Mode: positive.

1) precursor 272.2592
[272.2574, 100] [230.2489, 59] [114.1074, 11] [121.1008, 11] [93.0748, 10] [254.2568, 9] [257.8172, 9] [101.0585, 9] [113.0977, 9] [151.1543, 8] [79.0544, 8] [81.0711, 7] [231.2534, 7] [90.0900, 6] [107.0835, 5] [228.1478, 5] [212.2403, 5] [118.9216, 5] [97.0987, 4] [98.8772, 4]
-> Ion formula probably C16H34NO2+. RT = 6.1 min

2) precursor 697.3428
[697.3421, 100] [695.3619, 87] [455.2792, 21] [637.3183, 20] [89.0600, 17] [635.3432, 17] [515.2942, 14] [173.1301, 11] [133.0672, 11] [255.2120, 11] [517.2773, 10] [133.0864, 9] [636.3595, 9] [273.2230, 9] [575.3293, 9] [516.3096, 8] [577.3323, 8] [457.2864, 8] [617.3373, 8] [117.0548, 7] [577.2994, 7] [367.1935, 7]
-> Ion formula probably C33H54NaO14+. This scan alone may not settle the call. RT = 6.1 min

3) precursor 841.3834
[841.3813, 100][C41H54N8NaO10+ precursor] [839.4043, 31] [339.2291, 10] [279.2124, 9][C10H27N6O3+] [781.3622, 8][C39H50N8NaO8+ (C2H4O2 lost)] [280.2171, 8] [760.3807, 7] [782.3804, 6][C40H53N7NaO8+ (CHNO2 lost)] [661.3349, 6] [721.3253, 5] [171.1173, 5][C13H15+] [143.0891, 5] [722.3477, 4] [481.2592, 4] [838.4390, 4] [541.2808, 4] [659.3296, 4] [221.1381, 4] [185.1342, 4] [601.2966, 4] [133.1044, 4] [783.3562, 4]
-> Ion formula probably C41H54N8NaO10+. This scan alone may not settle the call. (p = 0.73). RT = 6.1 min

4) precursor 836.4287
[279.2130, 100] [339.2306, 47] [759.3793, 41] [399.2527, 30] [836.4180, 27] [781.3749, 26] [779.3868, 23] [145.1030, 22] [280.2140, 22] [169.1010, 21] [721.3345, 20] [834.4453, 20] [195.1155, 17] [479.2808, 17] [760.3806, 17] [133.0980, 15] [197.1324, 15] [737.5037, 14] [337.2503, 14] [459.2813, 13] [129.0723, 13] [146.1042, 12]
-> Small ions: 169.1010 C13H13+. No formula scored well. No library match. RT = 6.1 min

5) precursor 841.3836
[841.3843, 100][C41H54N8NaO10+ precursor] [839.4066, 30] [781.3700, 13][C41H49N8O8+ (H5NaO2 lost)] [279.2123, 9][C10H27N6O3+] [280.2129, 7] [721.3378, 5] [782.3740, 5] [601.2925, 5] [541.2737, 4] [171.1154, 4][C13H15+] [147.1173, 4][C11H15+] [155.0878, 4] [719.3517, 4] [659.3444, 3] [195.1136, 3] [197.1356, 3] [783.3569, 3] [838.4319, 3] [143.0861, 3][C11H11+] [761.3792, 3] [779.3819, 3][C40H52N8NaO7+ (CH2O3 lost)] [460.2729, 3]
-> Ion formula probably C41H54N8NaO10+. This scan alone may not settle the call. (p = 0.73). RT = 6.1 min

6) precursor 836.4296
[279.2111, 100][C21H27+] [339.2316, 61][C23H31O2+] [836.4231, 51][C39H66NO18+ precursor] [781.3535, 38] [145.1001, 29][C11H13+] [399.2607, 29][C21H37NO6+•] [759.3746, 26][C37H59O16+ (C2H7NO2 lost)] [173.1352, 23] [337.2549, 22] [280.2155, 22] [760.4172, 22] [760.3793, 21] [171.1155, 20][C13H15+] [197.1305, 20] [779.3857, 19] [834.4382, 19] [761.3861, 16][C36H59NO16+•] [121.1015, 16][C9H13+] [834.0369, 15] [459.2748, 15][C27H39O6+] [721.3478, 14][C33H55NO16+•] [481.2484, 14]
-> Ion formula probably C39H66NO18+. This ion alone may not settle the call. (p = 0.54). RT = 6.1 min

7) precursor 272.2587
[230.2480, 100][C14H32NO+ (C2H2O lost)] [272.2570, 93][C16H34NO2+ precursor] [212.2398, 32] [213.1982, 12] [90.0922, 11][C4H12NO+ (C12H22O lost)] [241.0917, 11] [95.0856, 9][C7H11+ (C9H23NO2 lost)] [254.2483, 8][C16H32NO+ (H2O lost)] [157.1026, 8] [137.1366, 8] [231.2428, 7] [183.1407, 7] [254.2860, 7] [225.2235, 6] [191.1764, 6]
-> The ion is C16H34NO2+. This scan alone may not settle the call. (p = 0.97). RT = 6.1 min

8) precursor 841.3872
[841.3821, 100][C41H54N8NaO10+ precursor] [839.4059, 44] [279.2144, 14] [781.3596, 11][C39H50N8NaO8+ (C2H4O2 lost)] [721.3518, 8] [133.0860, 8] [761.3917, 7] [837.4310, 7] [121.1014, 6][C9H13+] [661.3188, 5] [760.3822, 5] [155.0865, 5] [241.1917, 5] [481.2561, 5] [143.0818, 5] [280.2123, 4] [400.2601, 4] [719.3777, 4][C38H51N6O8+ (C3H3N2NaO2 lost)] [782.3513, 4] [171.1183, 4] [173.1331, 4][C13H17+] [363.2693, 4]
-> Ion formula probably C41H54N8NaO10+. This scan alone may not settle the call. (p = 0.73). RT = 6.1 min

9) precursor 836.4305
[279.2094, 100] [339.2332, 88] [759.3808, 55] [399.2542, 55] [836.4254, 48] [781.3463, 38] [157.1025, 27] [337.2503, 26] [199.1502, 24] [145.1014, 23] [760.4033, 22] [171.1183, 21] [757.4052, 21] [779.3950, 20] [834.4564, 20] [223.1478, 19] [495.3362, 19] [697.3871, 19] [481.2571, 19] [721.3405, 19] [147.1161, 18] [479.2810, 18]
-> Small ions: 147.1161 C11H15+, 145.1014 C11H13+. No formula scored well. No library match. RT = 6.1 min

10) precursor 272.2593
[272.2577, 100][C16H34NO2+ precursor] [230.2473, 50][C14H32NO+ (C2H2O lost)] [254.2462, 41][C16H32NO+ (H2O lost)] [90.0918, 28][C4H12NO+ (C12H22O lost)] [212.2372, 18][C14H30N+ (C2H4O2 lost)] [231.2535, 15] [217.1917, 14] [235.2094, 13] [109.1047, 9] [179.1478, 9] [213.2379, 8] [86.0573, 7] [95.0857, 7][C7H11+ (C9H23NO2 lost)] [230.2101, 6][C13H28NO2+ (C3H6 lost)] [121.0982, 5]
-> Ion C16H34NO2+, likely [M+H]+ of C16H33NO2; structure open. (p = 0.72). RT = 6.1 min

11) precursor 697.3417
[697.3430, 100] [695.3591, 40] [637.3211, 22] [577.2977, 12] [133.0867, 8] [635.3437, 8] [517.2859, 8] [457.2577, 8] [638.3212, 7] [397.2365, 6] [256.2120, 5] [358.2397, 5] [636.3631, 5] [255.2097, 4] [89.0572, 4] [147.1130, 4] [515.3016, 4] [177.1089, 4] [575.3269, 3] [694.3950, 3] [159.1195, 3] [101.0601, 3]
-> Ion formula probably C33H54NaO14+. This scan alone may not settle the call. RT = 6.1 min

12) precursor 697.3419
[697.3424, 100][C33H54NaO14+ precursor] [695.3627, 34] [637.3192, 18][C31H50NaO12+ (C2H4O2 lost)] [638.3256, 8] [635.3381, 7][C32H52NaO11+ (CH2O3 lost)] [577.2957, 7] [255.2102, 7][C19H27+] [457.2599, 6] [694.7710, 5] [89.0605, 5][C4H9O2+] [145.1019, 4][C11H13+] [517.2810, 4][C22H45O13+ (C11H9NaO lost)] [133.0859, 4] [177.1092, 3] [133.0995, 3] [298.1759, 3] [636.3381, 3] [131.0834, 3] [256.2144, 3] [121.1035, 3] [694.4585, 3] [358.2378, 3]
-> Ion formula probably C33H54NaO14+. This scan alone may not settle the call. (p = 0.79). RT = 6.1 min

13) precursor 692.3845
[615.3364, 100][C31H51O12+ (C2H7NO2 lost)] [255.2109, 84][C19H27+] [692.3828, 57][C33H58NO14+ precursor] [89.0600, 46][C4H9O2+] [133.0871, 43] [555.3193, 42][C32H45NO7+•] [147.1173, 36][C11H15+] [616.3450, 33][C31H52O12+•] [315.2313, 31][C21H31O2+] [375.2515, 30][C23H35O4+] [637.3154, 29] [173.1334, 27] [185.1323, 27][C14H17+] [635.3354, 25] [159.1165, 23][C12H15+] [199.1462, 23] [495.2967, 20] [553.3360, 20][C30H49O9+ (C3H9NO5 lost)] [690.4174, 19] [187.1483, 18][C14H19+] [221.1404, 18][C13H19NO2+•] [316.2392, 17][C21H32O2+•]
-> Ion formula probably C33H58NO14+. (p = 0.65). RT = 6.1 min

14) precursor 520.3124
[203.1800, 100][C15H23+] [443.2624, 50][C23H39O8+ (C2H7NO2 lost)] [204.1846, 21] [147.1168, 18][C11H15+] [119.0854, 9][C9H11+] [444.2664, 8] [343.2258, 8][C22H31O3+ (C3H15NO7 lost)] [441.2836, 8][C24H41O7+ (CH5NO3 lost)] [383.2422, 8][C21H35O6+ (C4H11NO4 lost)] [123.1189, 7] [133.0980, 7] [384.2434, 7] [89.0605, 7][C4H9O2+] [105.0709, 6] [161.1348, 5] [263.2010, 5][C17H27O2+] [323.2258, 5] [232.1344, 5] [175.1474, 5][C13H19+] [465.2512, 5] [137.1325, 5][C10H17+] [449.1659, 5]
-> Ion formula probably C25H46NO10+. (p = 0.70). RT = 6.1 min

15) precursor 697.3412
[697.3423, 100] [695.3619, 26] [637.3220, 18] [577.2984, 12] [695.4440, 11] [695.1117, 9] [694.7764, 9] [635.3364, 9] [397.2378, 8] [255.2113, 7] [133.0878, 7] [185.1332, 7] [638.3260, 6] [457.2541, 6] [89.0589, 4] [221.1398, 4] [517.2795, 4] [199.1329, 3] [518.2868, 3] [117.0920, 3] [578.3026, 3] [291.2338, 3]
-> Ion formula probably C33H54NaO14+. This scan alone may not settle the call. RT = 6.1 min

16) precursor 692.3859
[255.2098, 100][C19H27+] [615.3389, 95][C31H51O12+ (C2H7NO2 lost)] [89.0597, 55][C4H9O2+] [133.0869, 49] [315.2332, 47][C21H31O2+] [177.1103, 40] [616.3434, 37] [637.3288, 33][C29H51NO14+•] [171.1192, 31] [555.3146, 28][C29H47O10+ (C4H11NO4 lost)] [635.3444, 27] [159.1169, 25][C12H15+] [375.2524, 24][C23H35O4+] [199.1495, 21] [221.1361, 21] [613.3577, 21][C32H53O11+ (CH5NO3 lost)] [692.3856, 21][C33H58NO14+ precursor] [145.1022, 21] [131.0850, 21][C10H11+] [247.2044, 21][C17H27O+] [119.0868, 20] [147.1174, 20][C11H15+]
-> Ion formula probably C33H58NO14+. This scan alone may not settle the call. (p = 0.80). RT = 6.1 min

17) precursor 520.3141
[203.1800, 100][C15H23+] [443.2633, 44][C23H39O8+ (C2H7NO2 lost)] [204.1816, 17] [147.1169, 14][C11H15+] [383.2391, 12] [323.2216, 12][C19H31O4+ (C6H15NO6 lost)] [119.0820, 11] [384.2445, 9] [444.2690, 9] [175.1501, 8] [133.0987, 8] [161.1317, 7][C12H17+] [134.1053, 6] [121.1039, 6] [131.0846, 6][C10H11+] [148.1249, 5] [149.1315, 5][C11H17+] [449.1670, 5] [441.2908, 5] [79.0551, 5][C6H7+] [80.0542, 5] [445.2621, 5]
-> Ion formula probably C25H46NO10+. (p = 0.70). RT = 6.2 min

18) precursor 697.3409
[697.3414, 100][C33H54NaO14+ precursor] [637.3180, 22][C31H50NaO12+ (C2H4O2 lost)] [695.3576, 20] [695.1083, 19] [694.7749, 14] [89.0604, 14][C4H9O2+] [133.0860, 10] [638.3253, 8] [177.1112, 8] [577.2929, 7] [517.2772, 7][C27H42NaO8+ (C6H12O6 lost)] [247.2065, 5][C17H27O+] [695.4453, 5] [694.1262, 5] [578.3040, 5] [457.2563, 5][C25H38NaO6+] [87.0442, 4][C4H7O2+] [291.2336, 4] [635.3351, 4][C32H52NaO11+ (CH2O3 lost)] [689.4370, 3] [221.1412, 3] [255.2066, 3]
-> Ion formula probably C33H54NaO14+. This scan alone may not settle the call. (p = 0.78). RT = 6.2 min

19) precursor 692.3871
[133.0861, 100] [615.3375, 92][C31H51O12+ (C2H7NO2 lost)] [89.0608, 81] [692.3820, 74][C33H58NO14+ precursor] [255.2095, 67][C19H27+] [616.3442, 52][C31H52O12+•] [177.1116, 44] [555.3208, 40] [315.2296, 39][C21H31O2+] [256.2157, 31] [247.2037, 30][C17H27O+] [291.2315, 30][C19H31O2+] [185.1312, 30][C14H17+] [375.2522, 30][C23H35O4+] [173.1327, 27][C13H17+] [145.0997, 26] [199.1492, 24] [637.3145, 23] [552.5375, 23] [635.3390, 22] [147.1181, 21] [517.2787, 20]
-> Ion formula probably C33H58NO14+. This scan alone may not settle the call. (p = 0.76). RT = 6.2 min

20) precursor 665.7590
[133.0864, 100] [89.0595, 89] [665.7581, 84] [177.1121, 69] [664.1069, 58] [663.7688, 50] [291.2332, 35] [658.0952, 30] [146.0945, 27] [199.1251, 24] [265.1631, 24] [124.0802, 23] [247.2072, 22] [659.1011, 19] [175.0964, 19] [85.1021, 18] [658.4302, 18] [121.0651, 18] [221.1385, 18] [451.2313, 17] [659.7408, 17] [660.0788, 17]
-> Small ions: 121.0651 C8H9O+, 89.0595 C4H9O2+. Commonly read as 89.0595 (polyethylene glycol unit), though other structures fit. No formula scored well. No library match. RT = 6.2 min

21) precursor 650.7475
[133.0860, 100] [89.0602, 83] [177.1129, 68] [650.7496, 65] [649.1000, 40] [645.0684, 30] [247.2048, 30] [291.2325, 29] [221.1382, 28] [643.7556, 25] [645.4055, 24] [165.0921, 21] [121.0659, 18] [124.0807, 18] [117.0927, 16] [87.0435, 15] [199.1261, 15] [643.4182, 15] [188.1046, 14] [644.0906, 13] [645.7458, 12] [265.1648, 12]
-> Small ions: 89.0602 C4H9O2+, 87.0435 C4H7O2+. Commonly read as 89.0602 (polyethylene glycol unit), though other structures fit. No formula scored well. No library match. RT = 6.2 min

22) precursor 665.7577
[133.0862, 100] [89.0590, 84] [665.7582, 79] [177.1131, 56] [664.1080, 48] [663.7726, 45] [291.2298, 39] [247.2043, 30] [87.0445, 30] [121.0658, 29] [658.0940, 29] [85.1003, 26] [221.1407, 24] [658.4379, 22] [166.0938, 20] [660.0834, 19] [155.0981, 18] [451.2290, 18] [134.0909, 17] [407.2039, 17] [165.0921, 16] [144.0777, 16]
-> Small ions: 89.0590 C4H9O2+, 87.0445 C4H7O2+, 85.1003 C6H13+. Commonly read as 89.0590 (polyethylene glycol unit), though other structures fit. No formula scored well. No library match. RT = 6.2 min

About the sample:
Source: Homo sapiens
Mass spectrometer: maXis
Preparation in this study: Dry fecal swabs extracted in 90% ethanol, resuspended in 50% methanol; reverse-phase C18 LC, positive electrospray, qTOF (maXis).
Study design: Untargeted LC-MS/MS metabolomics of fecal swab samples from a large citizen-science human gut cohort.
Clinical group: unhealthy (not otherwise specified)
Extract: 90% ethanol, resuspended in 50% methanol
Material: feces
Dataset: AmericanGut3K dataset
